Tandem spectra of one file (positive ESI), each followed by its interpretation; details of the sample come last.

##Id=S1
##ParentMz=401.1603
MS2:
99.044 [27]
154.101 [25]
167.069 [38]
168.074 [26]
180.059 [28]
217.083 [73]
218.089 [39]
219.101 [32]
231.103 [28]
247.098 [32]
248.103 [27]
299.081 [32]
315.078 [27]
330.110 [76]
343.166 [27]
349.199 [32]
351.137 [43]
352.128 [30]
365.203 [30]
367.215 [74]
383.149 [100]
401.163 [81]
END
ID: Precursor loses H2O to 383.149. RT = 3.6 min

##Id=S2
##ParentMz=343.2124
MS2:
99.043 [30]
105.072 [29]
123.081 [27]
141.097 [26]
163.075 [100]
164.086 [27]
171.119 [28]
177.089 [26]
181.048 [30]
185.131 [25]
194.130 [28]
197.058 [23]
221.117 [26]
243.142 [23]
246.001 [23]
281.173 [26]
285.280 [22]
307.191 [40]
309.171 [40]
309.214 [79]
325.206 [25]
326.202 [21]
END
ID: Precursor loses 2 H2O to 307.191. Ion formula probably C18H31O6+. This spectrum alone may not be enough to confirm it. Some main peaks are unassigned, so the spectrum may be mixed. RT = 3.6 min

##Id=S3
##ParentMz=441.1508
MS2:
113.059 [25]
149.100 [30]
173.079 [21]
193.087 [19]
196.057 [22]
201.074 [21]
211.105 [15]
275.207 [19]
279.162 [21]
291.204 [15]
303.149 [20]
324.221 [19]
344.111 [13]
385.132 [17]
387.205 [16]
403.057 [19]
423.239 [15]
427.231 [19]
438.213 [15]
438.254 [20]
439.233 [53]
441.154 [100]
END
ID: Ion formula probably C22H26NaO8+. A better scan would help confirm this. Some main peaks are unassigned, so the spectrum may be mixed. RT = 3.7 min

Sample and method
Instrument: maXis
Run type: blank
Data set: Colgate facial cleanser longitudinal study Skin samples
